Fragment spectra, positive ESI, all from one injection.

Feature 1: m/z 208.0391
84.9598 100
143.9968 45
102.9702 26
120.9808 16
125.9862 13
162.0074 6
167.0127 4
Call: Reads as calcium adduct ion (CaC7H10N3O2+). (p = 0.80). Observed at 8.9 min.

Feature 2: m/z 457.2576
95.0856 100 C7H11+
109.1011 94 C8H13+
133.1011 93 C10H13+
145.1015 90 C11H13+
121.1011 89 C9H13+
159.1172 88 C12H15+
81.0701 83 C6H9+
119.0856 82 C9H11+
107.0855 78 C8H11+
171.1168 68 C13H15+
93.0700 67 C7H9+
97.0649 67 C6H9O+
421.2347 67
105.0698 64 C8H9+
131.0857 61 C10H11+
161.0961 60 C11H13O+
157.1012 58 C12H13+
183.1169 57 C14H15+
223.1483 56 C17H19+
123.0804 55 C8H11O+
137.0959 54 C9H13O+
439.2525 52
439.2021 52
187.1115 51 C13H15O+
123.1167 50 C9H15+
237.1282 50 C17H17O+
147.1171 50 C11H15+
197.1324 49 C15H17+
173.0960 48 C12H13O+
213.1272 47 C15H17O+
416.2096 47
91.0546 45 C7H7+
97.1011 45 C7H13+
163.1114 44 C11H15O+
199.1486 44 C15H19+
169.1006 44 C13H13+
Call: Tentatively 20(21)-Dehydrolucidenic acid A, C=C(CCC(=O)O)C1CC(=O)C2(C)C3=C(C(=O)CC12C)C1(C)CCC(=O)C(C)(C)C1CC3O (C27H36O6, [M+H]+). (p = 0.63). Observed at 9.2 min.
Chance of each structure for C27H36O6 [M+H]+: 20(21)-Dehydrolucidenic acid A, C=C(CCC(=O)O)C1CC(=O)C2(C)C3=C(C(=O)CC12C)C1(C)CCC(=O)C(C)(C)C1CC3O (0.63); Lucidenolactone, CC1(C2CC(=O)C3(C)C4=C(C(=O)CC23C)C2(C)CCC(=O)C(C)(C)C2CC4O)CCC(=O)O1 (0.04); other (0.33)

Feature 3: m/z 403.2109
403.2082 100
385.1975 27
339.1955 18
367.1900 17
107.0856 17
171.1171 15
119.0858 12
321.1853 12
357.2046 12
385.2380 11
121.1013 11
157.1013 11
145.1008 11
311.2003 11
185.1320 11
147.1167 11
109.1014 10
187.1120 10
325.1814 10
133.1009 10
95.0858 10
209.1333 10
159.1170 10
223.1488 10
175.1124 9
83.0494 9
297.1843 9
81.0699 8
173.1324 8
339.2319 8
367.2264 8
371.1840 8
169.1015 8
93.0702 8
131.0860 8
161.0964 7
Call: Losses from the precursor: 2 H2O to 367.1900, CH2O2 to 357.2046, CH2O2 + H2O to 339.1955, C6H12O6 to 223.1488. Small ions: 173.1324 C13H17+, 171.1171 C13H15+, 169.1015 C13H13+, 159.1170 C12H15+, 157.1013 C12H13+, 147.1167 C11H15+, 145.1008 C11H13+, 133.1009 C10H13+, 131.0860 C10H11+, 121.1013 C9H13+, 119.0858 C9H11+, 109.1014 C8H13+, 107.0856 C8H11+, 95.0858 C7H11+, 93.0702 C7H9+, 83.0494 C5H7O+, 81.0699 C6H9+. Observed at 9.2 min.

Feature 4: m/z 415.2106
415.2092 100 C24H31O6+ (precursor)
397.1933 20
397.2464 17
119.0855 13 C9H11+
351.2319 13
145.1016 12 C11H13+
133.1013 12 C10H13+
121.1014 10 C9H13+
171.1170 10 C13H15+
157.1012 9 C12H13+
379.1879 9
369.2043 9
109.1013 9 C8H13+
81.0700 9 C6H9+
371.2213 9 C23H31O4+ (CO2 lost)
95.0856 8 C7H11+
107.0855 8 C8H11+
351.1943 8 C23H27O3+ (CH2O2 + H2O lost)
379.2307 8
323.2007 8 C22H27O2+ (C2H4O4 lost)
135.1169 8 C10H15+
147.1169 8 C11H15+
235.1480 7 C18H19+
161.0968 7 C11H13O+
137.0958 7 C9H13O+
309.1858 7 C21H25O2+
97.0646 7 C6H9O+
173.0954 7 C12H13O+
175.1117 7 C12H15O+
93.0700 7 C7H9+
159.1172 7 C12H15+
185.1332 7 C14H17+
369.2451 6
197.0959 6 C14H13O+
295.1701 6 C20H23O2+
333.1859 6 C23H25O2+ (CH6O4 lost)
Call: Best ion formula, uncertain: C24H31O6+. (p = 0.61). Observed at 9.0 min.

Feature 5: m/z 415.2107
415.2100 100 C24H31O6+ (precursor)
397.1951 16
397.2403 11
145.1013 10 C11H13+
119.0857 10 C9H11+
351.1957 10 C23H27O3+ (CH2O2 + H2O lost)
121.1016 9 C9H13+
157.1016 9 C12H13+
107.0857 8 C8H11+
379.2292 8
95.0855 8 C7H11+
187.1116 8 C13H15O+
105.0700 8 C8H9+
305.1529 7 C21H21O2+
379.1891 7 C24H27O4+ (2 H2O lost)
133.1011 7 C10H13+
161.0966 7 C11H13O+
369.2053 7 C23H29O4+ (CH2O2 lost)
147.1167 7 C11H15+
371.2195 6
109.1014 6 C8H13+
241.1219 6 C16H17O2+
131.0853 6 C10H11+
197.1337 6
123.0806 6 C8H11O+
355.1894 6 C22H27O4+ (C2H4O2 lost)
185.1329 6 C14H17+
369.2457 6
323.2006 6 C22H27O2+ (C2H4O4 lost)
173.0957 6 C12H13O+
169.1011 6 C13H13+
81.0700 5 C6H9+
137.0965 5 C9H13O+
337.1802 5 C22H25O3+ (C2H6O3 lost)
171.1169 5 C13H15+
199.1122 5 C14H15O+
Call: Best ion formula, uncertain: C24H31O6+. (p = 0.88). Observed at 9.1 min.

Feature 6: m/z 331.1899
331.1896 100 C20H27O4+ (precursor)
98.9842 57
285.1848 48 C19H25O2+ (CH2O2 lost)
313.1791 44 C20H25O3+ (H2O lost)
267.1743 22 C19H23O+ (CH2O2 + H2O lost)
295.1694 17 C20H23O2+ (2 H2O lost)
171.1166 16 C13H15+
271.1692 14 C18H23O2+ (C2H4O2 lost)
253.1591 13 C18H21O+ (C2H6O3 lost)
119.0854 13 C9H11+
183.1172 13 C14H15+
211.1478 12 C16H19+
197.1329 12 C15H17+
159.1167 11 C12H15+
225.1645 11 C17H21+
239.1798 10 C18H23+ (C2H4O4 lost)
93.0699 10 C7H9+
185.1327 10 C14H17+
121.1012 10 C9H13+
105.0699 10 C8H9+
107.0856 9 C8H11+
109.1013 9 C8H13+
157.1012 9 C12H13+
285.1493 9 C18H21O3+ (C2H6O lost)
225.1277 8 C16H17O+
243.1381 8 C16H19O2+ (C4H8O2 lost)
133.1010 8 C10H13+
257.1541 8 C17H21O2+ (C3H6O2 lost)
173.0966 8 C12H13O+
131.0856 8 C10H11+
211.1118 8 C15H15O+
187.1116 8 C13H15O+
229.1230 8 C15H17O2+
95.0855 7 C7H11+
145.1014 7 C11H13+
175.1119 6 C12H15O+
Call: Ion formula C20H27O4+; adduct and structure open. (p = 1.00). Observed at 9.4 min.

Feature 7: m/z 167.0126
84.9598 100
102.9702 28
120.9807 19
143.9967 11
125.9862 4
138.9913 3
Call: Reads as inorganic or metal-containing ion. (p = 0.80). Observed at 9.1 min.

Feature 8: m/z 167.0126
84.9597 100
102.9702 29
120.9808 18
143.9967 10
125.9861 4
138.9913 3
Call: Reads as inorganic or metal-containing ion. (p = 0.80). Observed at 8.9 min.

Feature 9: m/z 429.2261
429.2298 100 C25H33O6+ (precursor)
411.2145 21
145.1009 18 C11H13+
95.0854 13 C7H11+
93.0699 13 C7H9+
121.1010 12 C9H13+
119.0855 12 C9H11+
133.1013 11 C10H13+
107.0853 11 C8H11+
81.0701 11 C6H9+
159.1172 10 C12H15+
383.2222 10 C24H31O4+ (CH2O2 lost)
123.0801 9 C8H11O+
105.0696 9 C8H9+
157.1013 9 C12H13+
393.2037 9
209.1330 8 C16H17+
365.2114 8 C24H29O3+ (CH2O2 + H2O lost)
161.0965 8 C11H13O+
173.0962 8 C12H13O+
295.1700 8 C20H23O2+
225.1274 7 C16H17O+
121.0648 7 C8H9O+
241.1592 7 C17H21O+
109.1015 7 C8H13+
177.0909 7 C11H13O2+
99.0443 7 C5H7O2+
109.0645 7 C7H9O+
135.1172 7 C10H15+
125.0961 7 C8H13O+
149.0960 6 C10H13O+
199.1481 6 C15H19+
97.0649 6 C6H9O+
185.1321 6 C14H17+
205.1206 6
237.1642 6 C18H21+
Call: Ion formula C25H33O6+; adduct and structure open. (p = 0.90). Observed at 9.2 min.

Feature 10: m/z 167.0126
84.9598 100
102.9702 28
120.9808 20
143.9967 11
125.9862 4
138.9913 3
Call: Reads as inorganic or metal-containing ion. (p = 0.80). Observed at 9.2 min.

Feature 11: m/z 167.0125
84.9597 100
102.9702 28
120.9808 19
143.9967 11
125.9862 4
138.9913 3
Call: Reads as inorganic or metal-containing ion. (p = 0.80). Observed at 9.0 min.

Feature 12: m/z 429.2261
429.2283 100 C25H33O6+ (precursor)
125.0961 37 C8H13O+
97.1011 33 C7H13+
107.0853 27 C8H11+
121.1010 19 C9H13+
95.0856 17 C7H11+
109.1015 17 C8H13+
81.0701 16 C6H9+
135.0807 16 C9H11O+
393.2438 15
93.0699 14 C7H9+
411.2151 14 C25H31O5+ (H2O lost)
411.2545 13
105.0699 13 C8H9+
383.2223 13 C24H31O4+ (CH2O2 lost)
119.0856 13 C9H11+
83.0856 13 C6H11+
133.1013 13 C10H13+
189.1120 12 C9H17O4+
171.1167 12 C13H15+
393.2048 12 C25H29O4+ (2 H2O lost)
109.0649 11 C7H9O+
169.1011 11 C13H13+
159.1168 11 C12H15+
157.1011 10 C12H13+
187.1117 10 C13H15O+
201.1274 10 C14H17O+
203.1278 10 C10H19O4+
369.2434 9
145.1008 9 C11H13+
183.1167 9 C14H15+
161.0970 9 C11H13O+
123.0810 8 C8H11O+
173.0963 8 C12H13O+
79.0544 8 C6H7+
241.1214 8 C16H17O2+
Call: Best ion formula, uncertain: C25H33O6+. (p = 0.83). Observed at 9.3 min.

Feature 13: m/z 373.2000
373.1997 100 C22H29O5+ (precursor)
180.0655 37
355.1901 20 C22H27O4+ (H2O lost)
309.1851 9 C21H25O2+ (CH2O2 + H2O lost)
119.0853 9 C9H11+
327.1958 8 C21H27O3+ (CH2O2 lost)
107.0858 8 C8H11+
171.1169 7 C13H15+
95.0855 7 C7H11+
121.1013 7 C9H13+
133.1013 7 C10H13+
81.0702 7 C6H9+
295.1700 6 C20H23O2+ (C2H6O3 lost)
159.1172 6 C12H15+
329.2088 6
149.0964 6 C10H13O+
211.1484 6 C16H19+
313.1796 6 C20H25O3+ (C2H4O2 lost)
197.1322 5 C15H17+
337.1802 5 C22H25O3+ (2 H2O lost)
109.1013 5 C8H13+
159.0805 5 C11H11O+
183.1172 5 C14H15+
355.2277 5
337.2181 5
327.2324 5
187.1123 4 C13H15O+
147.1171 4 C11H15+
173.0962 4 C12H13O+
105.0698 4 C8H9+
239.1801 4 C18H23+
157.1020 4 C12H13+
341.1736 4 C21H25O4+ (CH4O lost)
311.1996 4 C21H27O2+ (CH2O3 lost)
194.0815 4
185.1330 4 C14H17+
Call: Best ion formula, uncertain: C22H29O5+. (p = 0.65). Observed at 9.4 min.

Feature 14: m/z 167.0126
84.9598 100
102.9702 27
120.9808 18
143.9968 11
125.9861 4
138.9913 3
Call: Reads as inorganic or metal-containing ion. (p = 0.80). Observed at 9.3 min.

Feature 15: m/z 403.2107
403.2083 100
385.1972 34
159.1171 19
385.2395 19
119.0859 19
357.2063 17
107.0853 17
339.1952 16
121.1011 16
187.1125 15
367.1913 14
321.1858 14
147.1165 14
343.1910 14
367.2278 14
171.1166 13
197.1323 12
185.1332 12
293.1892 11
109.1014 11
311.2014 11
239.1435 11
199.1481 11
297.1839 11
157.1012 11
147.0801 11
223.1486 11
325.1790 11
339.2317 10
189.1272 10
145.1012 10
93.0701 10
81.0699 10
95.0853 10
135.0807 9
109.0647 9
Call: Losses from the precursor: CH2O2 to 357.2063, C2H4O2 to 343.1910, CH2O2 + H2O to 339.1952, C6H12O6 to 223.1486. Small ions: 171.1166 C13H15+, 159.1171 C12H15+, 157.1012 C12H13+, 147.1165 C11H15+, 145.1012 C11H13+, 135.0807 C9H11O+, 121.1011 C9H13+, 119.0859 C9H11+, 109.1014 C8H13+, 109.0647 C7H9O+, 107.0853 C8H11+, 95.0853 C7H11+, 93.0701 C7H9+, 81.0699 C6H9+. Observed at 9.1 min.

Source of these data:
Source given for the study: environmental samples
Mass spectrometer: Q Exactive
Study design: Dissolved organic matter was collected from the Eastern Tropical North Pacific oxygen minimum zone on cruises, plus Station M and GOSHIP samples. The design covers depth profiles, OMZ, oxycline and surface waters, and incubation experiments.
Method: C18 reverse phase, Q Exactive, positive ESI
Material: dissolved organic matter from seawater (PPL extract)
Extract: solid phase extraction (PPL), methanol
Setting: oxycline
Data set: Lab ETNP 2017 and 2018
